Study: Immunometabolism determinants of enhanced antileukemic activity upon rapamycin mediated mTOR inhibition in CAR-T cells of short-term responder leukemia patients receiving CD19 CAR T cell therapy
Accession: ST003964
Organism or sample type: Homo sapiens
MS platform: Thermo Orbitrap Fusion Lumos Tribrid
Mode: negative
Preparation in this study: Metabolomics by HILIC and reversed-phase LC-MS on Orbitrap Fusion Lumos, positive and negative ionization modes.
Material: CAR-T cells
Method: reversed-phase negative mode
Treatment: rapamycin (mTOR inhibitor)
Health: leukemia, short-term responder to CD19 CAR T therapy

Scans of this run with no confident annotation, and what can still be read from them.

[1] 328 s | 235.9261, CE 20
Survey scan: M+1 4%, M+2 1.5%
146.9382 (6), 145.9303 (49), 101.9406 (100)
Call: Reads as inorganic or metal-containing ion. (p = 0.80)

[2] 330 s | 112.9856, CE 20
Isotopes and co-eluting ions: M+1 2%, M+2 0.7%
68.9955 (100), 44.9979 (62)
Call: Likely Trifluoroacetic acid, O=C(O)C(F)(F)F (C2HF3O2, [M-H]-). (p = 0.81).
Fragment ions: 68.9955: CF3-
Possible structures for C2HF3O2 [M-H]- (probability): Trifluoroacetic acid, O=C(O)C(F)(F)F 0.81; something else 0.19

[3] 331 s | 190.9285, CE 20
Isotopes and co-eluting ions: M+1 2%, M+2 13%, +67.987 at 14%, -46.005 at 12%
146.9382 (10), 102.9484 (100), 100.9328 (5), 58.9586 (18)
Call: Reads as inorganic or metal-containing ion. (p = 0.80)

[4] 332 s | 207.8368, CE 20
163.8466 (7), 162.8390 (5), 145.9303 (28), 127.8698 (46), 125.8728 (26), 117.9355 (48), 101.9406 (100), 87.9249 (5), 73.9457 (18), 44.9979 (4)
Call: Reads as inorganic or metal-containing ion. (p = 0.80) The spectrum may be mixed.

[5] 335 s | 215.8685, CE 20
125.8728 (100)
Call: Reads as inorganic or metal-containing ion. (p = 0.80)

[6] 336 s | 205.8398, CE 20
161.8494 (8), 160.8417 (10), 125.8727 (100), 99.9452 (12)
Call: Reads as inorganic or metal-containing ion. (p = 0.80)

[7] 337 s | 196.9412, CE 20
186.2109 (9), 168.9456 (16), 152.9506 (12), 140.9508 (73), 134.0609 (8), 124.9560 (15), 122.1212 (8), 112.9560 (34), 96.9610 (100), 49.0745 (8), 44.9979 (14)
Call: Reads as inorganic or metal-containing ion. (p = 0.80)

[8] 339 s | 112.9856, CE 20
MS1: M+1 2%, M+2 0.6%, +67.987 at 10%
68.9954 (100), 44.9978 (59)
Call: Likely Trifluoroacetic acid, O=C(O)C(F)(F)F (C2HF3O2, [M-H]-). (p = 0.81).
Fragment ions: 68.9954: CF3-
Possible structures for C2HF3O2 [M-H]- (probability): Trifluoroacetic acid, O=C(O)C(F)(F)F 0.81; something else 0.19

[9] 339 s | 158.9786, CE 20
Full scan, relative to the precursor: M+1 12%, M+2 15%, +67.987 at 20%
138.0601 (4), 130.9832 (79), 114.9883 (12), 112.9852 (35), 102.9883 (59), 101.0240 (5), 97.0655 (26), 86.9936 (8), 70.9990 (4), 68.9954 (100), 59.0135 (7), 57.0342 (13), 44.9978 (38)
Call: Reads as magnesium adduct ion (MgC4H2NO3Na-). (p = 0.52)

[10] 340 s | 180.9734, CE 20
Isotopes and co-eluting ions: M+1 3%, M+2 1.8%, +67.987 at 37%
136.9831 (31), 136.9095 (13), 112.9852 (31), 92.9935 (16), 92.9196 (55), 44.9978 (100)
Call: Reads as inorganic or metal-containing ion. (p = 0.80)

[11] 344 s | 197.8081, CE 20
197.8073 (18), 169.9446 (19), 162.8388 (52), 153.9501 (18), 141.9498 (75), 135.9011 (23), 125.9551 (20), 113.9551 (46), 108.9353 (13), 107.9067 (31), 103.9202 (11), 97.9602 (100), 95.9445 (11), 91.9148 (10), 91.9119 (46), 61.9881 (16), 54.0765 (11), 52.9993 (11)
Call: Reads as inorganic or metal-containing ion. (p = 0.80) The spectrum may be mixed.

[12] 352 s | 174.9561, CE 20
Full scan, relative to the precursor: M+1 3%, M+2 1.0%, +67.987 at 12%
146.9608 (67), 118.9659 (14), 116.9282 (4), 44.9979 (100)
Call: Reads as inorganic or metal-containing ion. (p = 0.80)

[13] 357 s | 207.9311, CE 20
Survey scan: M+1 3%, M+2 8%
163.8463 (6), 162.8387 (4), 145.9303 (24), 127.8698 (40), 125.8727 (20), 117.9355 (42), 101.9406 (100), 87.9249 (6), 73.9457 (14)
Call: Reads as inorganic or metal-containing ion. (p = 0.80)

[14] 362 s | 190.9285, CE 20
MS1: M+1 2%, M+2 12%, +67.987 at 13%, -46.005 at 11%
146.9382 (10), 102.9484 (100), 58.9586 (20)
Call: Reads as inorganic or metal-containing ion. (p = 0.80)

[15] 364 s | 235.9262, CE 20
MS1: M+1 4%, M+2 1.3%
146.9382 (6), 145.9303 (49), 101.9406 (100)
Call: Reads as inorganic or metal-containing ion. (p = 0.80)

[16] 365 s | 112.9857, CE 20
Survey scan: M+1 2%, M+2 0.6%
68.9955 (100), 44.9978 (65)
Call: Likely Trifluoroacetic acid, O=C(O)C(F)(F)F (C2HF3O2, [M-H]-). (p = 0.81).
Fragment ions: 68.9955: CF3-
Possible structures for C2HF3O2 [M-H]- (probability): Trifluoroacetic acid, O=C(O)C(F)(F)F 0.81; something else 0.19

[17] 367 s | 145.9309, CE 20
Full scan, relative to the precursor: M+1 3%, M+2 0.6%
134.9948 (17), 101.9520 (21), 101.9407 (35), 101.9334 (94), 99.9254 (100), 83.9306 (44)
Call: Reads as inorganic or metal-containing ion. (p = 0.80)

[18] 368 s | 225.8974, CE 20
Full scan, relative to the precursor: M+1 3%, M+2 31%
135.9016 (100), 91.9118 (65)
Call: Reads as inorganic or metal-containing ion. (p = 0.80)

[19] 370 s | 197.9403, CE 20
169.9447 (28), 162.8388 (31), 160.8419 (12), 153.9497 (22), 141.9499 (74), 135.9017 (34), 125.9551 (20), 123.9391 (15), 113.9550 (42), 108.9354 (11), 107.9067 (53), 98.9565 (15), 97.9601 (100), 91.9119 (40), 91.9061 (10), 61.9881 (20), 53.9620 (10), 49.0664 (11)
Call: Reads as inorganic or metal-containing ion. (p = 0.80) The spectrum may be mixed.

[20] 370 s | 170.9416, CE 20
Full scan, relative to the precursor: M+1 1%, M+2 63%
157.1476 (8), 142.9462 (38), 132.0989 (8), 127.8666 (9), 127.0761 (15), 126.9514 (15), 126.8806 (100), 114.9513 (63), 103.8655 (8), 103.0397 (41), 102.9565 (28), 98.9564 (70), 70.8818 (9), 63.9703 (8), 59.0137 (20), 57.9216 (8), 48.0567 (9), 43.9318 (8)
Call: Reads as inorganic or metal-containing ion. (p = 0.80)

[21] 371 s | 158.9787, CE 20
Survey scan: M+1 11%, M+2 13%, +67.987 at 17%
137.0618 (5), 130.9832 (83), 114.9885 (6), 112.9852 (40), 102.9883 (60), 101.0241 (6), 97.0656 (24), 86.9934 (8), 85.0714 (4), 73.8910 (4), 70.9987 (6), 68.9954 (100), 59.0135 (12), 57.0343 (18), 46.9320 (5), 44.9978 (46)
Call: Reads as magnesium adduct ion (MgC4H2NO3Na-). (p = 0.52)

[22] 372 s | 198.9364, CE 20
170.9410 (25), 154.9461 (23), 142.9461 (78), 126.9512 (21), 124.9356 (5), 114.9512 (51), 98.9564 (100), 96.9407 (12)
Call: Reads as inorganic or metal-containing ion. (p = 0.80)

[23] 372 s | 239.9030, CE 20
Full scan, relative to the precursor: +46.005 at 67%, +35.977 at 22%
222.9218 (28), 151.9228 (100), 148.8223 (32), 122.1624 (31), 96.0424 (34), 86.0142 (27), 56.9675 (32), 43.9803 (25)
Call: Reads as inorganic or metal-containing ion. (p = 0.65)

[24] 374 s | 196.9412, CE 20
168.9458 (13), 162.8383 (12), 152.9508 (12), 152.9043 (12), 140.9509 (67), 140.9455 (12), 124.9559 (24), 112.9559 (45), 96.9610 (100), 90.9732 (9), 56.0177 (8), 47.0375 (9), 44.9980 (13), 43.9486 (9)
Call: Reads as inorganic or metal-containing ion. (p = 0.80)

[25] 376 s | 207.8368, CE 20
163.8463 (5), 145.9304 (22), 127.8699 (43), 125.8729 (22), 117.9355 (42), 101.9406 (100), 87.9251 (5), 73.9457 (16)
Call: Reads as inorganic or metal-containing ion. (p = 0.80) The spectrum may be mixed.
